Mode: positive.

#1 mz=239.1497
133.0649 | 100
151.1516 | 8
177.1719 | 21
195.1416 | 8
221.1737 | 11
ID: The ion is C10H23O6+. This scan alone may not settle the call. Some main peaks are unassigned, so the spectrum may be mixed. Retention time: 2.5 min.

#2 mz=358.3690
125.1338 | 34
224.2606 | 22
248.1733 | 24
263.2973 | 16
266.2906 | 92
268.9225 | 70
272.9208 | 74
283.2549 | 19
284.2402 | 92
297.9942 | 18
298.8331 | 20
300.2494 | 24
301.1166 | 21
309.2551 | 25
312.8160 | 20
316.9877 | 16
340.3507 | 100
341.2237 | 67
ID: Ion formula probably C22H48NO2+. Some main peaks are unassigned, so the spectrum may be mixed. Retention time: 1.9 min.

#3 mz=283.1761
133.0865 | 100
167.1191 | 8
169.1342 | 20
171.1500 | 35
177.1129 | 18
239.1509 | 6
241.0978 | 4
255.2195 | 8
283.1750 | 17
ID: [M+H]+ of C12H26O7, probably Hexaethylene glycol, OCCOCCOCCOCCOCCOCCO. Class: Organooxygen compounds. Retention time: 2.4 min.
Ranked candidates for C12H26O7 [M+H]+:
- Hexaethylene glycol, OCCOCCOCCOCCOCCOCCO 87%
- not listed 13%
Annotated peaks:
- 133.0865 C6H13O3+ (*CCOCCOCCO)
- 177.1129 C8H17O4+ (*CCOCCOCCOCCO)
- 283.1750 C12H27O7+ precursor

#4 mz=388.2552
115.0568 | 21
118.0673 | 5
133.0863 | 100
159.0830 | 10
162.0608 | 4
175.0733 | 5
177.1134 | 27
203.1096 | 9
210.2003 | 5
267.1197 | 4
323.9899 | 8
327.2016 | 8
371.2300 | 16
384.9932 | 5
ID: [M+NH4]+ of C16H34O9, probably Octaethylene glycol, OCCOCCOCCOCCOCCOCCOCCOCCO. This scan alone may not settle the call. Retention time: 2.5 min.
Ranked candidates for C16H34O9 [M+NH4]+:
- Octaethylene glycol, OCCOCCOCCOCCOCCOCCOCCOCCO 72%
- not listed 28%
Annotated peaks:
- 133.0863 C6H13O3+ (*CCOCCOCCO)
- 177.1134 C8H17O4+ (*CCOCCOCCOCCO)
- 327.2016 C14H31O8+ (*OCCOCCOCCOCCOCCOCCOCCO)

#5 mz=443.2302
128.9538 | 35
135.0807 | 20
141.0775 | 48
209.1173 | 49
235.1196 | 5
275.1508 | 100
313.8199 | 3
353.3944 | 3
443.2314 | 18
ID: Low-mass fragments fit 141.0775 C5H9N4O+, 135.0807 C9H11O+. Tentative formulas, best first: C23H31N4O5+, score 0.22. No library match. Retention time: 2.6 min.

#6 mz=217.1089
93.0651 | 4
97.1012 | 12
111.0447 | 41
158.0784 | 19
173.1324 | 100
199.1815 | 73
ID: Low-mass fragments fit 111.0447 C6H7O2+, 97.1012 C7H13+. No confident formula. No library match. Retention time: 2.1 min.

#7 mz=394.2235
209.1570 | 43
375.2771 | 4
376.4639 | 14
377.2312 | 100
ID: Ion formula probably C21H32NO6+. This scan alone may not settle the call. Some main peaks are unassigned, so the spectrum may be mixed. Retention time: 2.6 min.

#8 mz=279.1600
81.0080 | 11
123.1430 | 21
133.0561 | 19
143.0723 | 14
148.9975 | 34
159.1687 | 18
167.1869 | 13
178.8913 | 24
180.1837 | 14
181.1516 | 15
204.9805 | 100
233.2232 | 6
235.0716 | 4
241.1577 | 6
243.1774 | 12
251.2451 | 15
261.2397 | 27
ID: Ion formula probably C16H23O4+. This scan alone may not settle the call. Some main peaks are unassigned, so the spectrum may be mixed. Retention time: 2.1 min.

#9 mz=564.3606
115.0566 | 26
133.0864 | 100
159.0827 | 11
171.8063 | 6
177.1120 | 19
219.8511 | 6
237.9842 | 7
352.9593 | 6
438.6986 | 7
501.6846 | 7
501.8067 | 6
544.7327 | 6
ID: [M+NH4]+ of C24H50O13, probably dodecaethylene glycol, OCCOCCOCCOCCOCCOCCOCCOCCOCCOCCOCCOCCO. Class: Organooxygen compounds. Retention time: 2.6 min.
Ranked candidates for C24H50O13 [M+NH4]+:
- dodecaethylene glycol, OCCOCCOCCOCCOCCOCCOCCOCCOCCOCCOCCOCCO 72%
- not listed 28%
Annotated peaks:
- 133.0864 C6H13O3+ (*CCOCCOCCO)
- 177.1120 C8H17O4+ (*CCOCCOCCOCCO)

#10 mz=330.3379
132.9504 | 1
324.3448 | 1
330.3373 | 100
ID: Ion formula probably C20H44NO2+. This scan alone may not settle the call. Retention time: 1.9 min.

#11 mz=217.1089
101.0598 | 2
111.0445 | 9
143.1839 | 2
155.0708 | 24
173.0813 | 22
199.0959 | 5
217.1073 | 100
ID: Low-mass fragments fit 173.0813 C8H13O4+, 155.0708 C8H11O3+, 111.0445 C6H7O2+, 101.0598 C5H9O2+. No confident formula. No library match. Retention time: 1.9 min.

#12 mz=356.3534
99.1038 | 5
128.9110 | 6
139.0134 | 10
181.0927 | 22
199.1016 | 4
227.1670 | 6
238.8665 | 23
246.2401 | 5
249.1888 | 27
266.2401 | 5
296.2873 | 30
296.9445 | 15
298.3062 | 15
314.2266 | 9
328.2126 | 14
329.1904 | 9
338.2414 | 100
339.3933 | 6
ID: Ion formula probably C22H46NO2+. Some main peaks are unassigned, so the spectrum may be mixed. Retention time: 2.0 min.

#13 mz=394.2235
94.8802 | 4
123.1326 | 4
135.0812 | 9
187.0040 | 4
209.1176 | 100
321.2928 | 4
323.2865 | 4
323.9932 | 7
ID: Ion formula probably C21H32NO6+. Class: Benzene and substituted derivatives. Retention time: 2.6 min.
Annotated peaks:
- 135.0812 C9H11O+
- 209.1176 C12H17O3+

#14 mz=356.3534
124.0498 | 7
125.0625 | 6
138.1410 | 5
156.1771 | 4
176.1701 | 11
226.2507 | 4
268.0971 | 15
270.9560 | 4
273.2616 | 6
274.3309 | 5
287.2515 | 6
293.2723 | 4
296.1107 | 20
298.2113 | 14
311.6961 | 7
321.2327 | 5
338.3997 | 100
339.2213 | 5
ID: Ion formula probably C22H46NO2+. Some main peaks are unassigned, so the spectrum may be mixed. Retention time: 2.2 min.

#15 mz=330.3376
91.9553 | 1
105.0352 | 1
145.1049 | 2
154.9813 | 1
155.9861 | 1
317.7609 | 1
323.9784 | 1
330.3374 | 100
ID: Ion formula probably C20H44NO2+. Retention time: 2.2 min.

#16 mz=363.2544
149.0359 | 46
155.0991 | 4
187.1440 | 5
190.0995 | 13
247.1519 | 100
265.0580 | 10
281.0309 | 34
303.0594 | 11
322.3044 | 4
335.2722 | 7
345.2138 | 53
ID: Ion formula probably C22H35O4+. This scan alone may not settle the call. Some main peaks are unassigned, so the spectrum may be mixed. Retention time: 1.8 min.

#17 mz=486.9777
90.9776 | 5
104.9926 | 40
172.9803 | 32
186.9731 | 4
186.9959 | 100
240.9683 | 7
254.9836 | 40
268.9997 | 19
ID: Likely salt cluster ion: C10H12O10F3Na6+. Retention time: 2.7 min.

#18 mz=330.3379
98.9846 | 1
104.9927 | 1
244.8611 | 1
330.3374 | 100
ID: Ion formula probably C20H44NO2+. Retention time: 2.0 min.

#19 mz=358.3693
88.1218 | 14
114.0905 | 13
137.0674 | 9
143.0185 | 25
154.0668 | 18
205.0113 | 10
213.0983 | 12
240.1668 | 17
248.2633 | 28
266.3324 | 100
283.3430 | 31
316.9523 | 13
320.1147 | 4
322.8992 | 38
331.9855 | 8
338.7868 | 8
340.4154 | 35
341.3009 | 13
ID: Ion formula probably C22H48NO2+. This scan alone may not settle the call. Some main peaks are unassigned, so the spectrum may be mixed. Retention time: 2.1 min.

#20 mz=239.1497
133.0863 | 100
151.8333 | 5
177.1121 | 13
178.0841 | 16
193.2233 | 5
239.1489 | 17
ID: Tentatively pentaethylene glycol, OCCOCCOCCOCCOCCO (C10H22O6, [M+H]+). Retention time: 2.5 min.
Ranked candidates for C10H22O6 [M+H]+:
- pentaethylene glycol, OCCOCCOCCOCCOCCO 51%
- not listed 49%
Annotated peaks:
- 133.0863 C6H13O3+
- 177.1121 C8H17O4+
- 239.1489 C10H23O6+ precursor

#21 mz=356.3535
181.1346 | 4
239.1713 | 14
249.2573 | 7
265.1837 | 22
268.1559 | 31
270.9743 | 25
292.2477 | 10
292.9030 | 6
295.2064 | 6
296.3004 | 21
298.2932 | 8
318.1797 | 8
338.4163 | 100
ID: Ion formula probably C22H46NO2+. Some main peaks are unassigned, so the spectrum may be mixed. Retention time: 1.8 min.

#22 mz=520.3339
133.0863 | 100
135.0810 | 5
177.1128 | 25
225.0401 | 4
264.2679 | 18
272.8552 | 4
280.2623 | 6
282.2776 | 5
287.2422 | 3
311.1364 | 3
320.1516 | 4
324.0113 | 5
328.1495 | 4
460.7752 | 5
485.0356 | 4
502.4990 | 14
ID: [M+NH4]+ of C22H46O12, probably undecaethylene glycol, OCCOCCOCCOCCOCCOCCOCCOCCOCCOCCOCCO. Class: Organooxygen compounds. This scan alone may not settle the call. Retention time: 2.3 min.
Ranked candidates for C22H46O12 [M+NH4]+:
- undecaethylene glycol, OCCOCCOCCOCCOCCOCCOCCOCCOCCOCCOCCO 72%
- CCOC(O)COCCOCCOCCOCCOCCOCCOCCOCCOCCO 6%
- not listed 22%
Annotated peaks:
- 133.0863 C6H13O3+ (*CCOCCOCCO)
- 135.0810 C9H11O+
- 177.1128 C8H17O4+ (*CCOCCOCCOCCO)
- 225.0401 C10H9O6+

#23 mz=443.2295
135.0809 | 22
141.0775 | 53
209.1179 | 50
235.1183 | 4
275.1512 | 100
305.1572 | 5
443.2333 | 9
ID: Low-mass fragments fit 141.0775 C5H9N4O+, 135.0809 C9H11O+. Tentative formulas, best first: C23H31N4O5+, score 0.46. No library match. Retention time: 2.3 min.

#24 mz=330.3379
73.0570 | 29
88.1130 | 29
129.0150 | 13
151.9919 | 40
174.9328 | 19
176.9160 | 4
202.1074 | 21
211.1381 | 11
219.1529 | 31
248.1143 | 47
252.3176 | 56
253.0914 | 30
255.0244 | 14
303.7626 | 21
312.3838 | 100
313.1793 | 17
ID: Ion formula probably C20H44NO2+. This scan alone may not settle the call. Some main peaks are unassigned, so the spectrum may be mixed. Retention time: 2.1 min.

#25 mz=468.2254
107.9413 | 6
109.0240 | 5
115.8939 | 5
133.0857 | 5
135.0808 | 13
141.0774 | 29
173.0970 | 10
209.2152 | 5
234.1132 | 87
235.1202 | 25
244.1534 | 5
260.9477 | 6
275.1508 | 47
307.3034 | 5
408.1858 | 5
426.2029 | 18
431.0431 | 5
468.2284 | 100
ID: Low-mass fragments fit 141.0774 C5H9N4O+, 135.0808 C9H11O+. Tentative formulas, best first: C24H30N5O5+, score 0.28. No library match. Retention time: 2.4 min.

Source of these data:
Organism or sample type: Homo sapiens
Acquired on: LTQ Orbitrap Velos
Time: 48 h
Treatment: viral protein ORF3a plasmid
Material: cells
Strain: HEK293T
Project: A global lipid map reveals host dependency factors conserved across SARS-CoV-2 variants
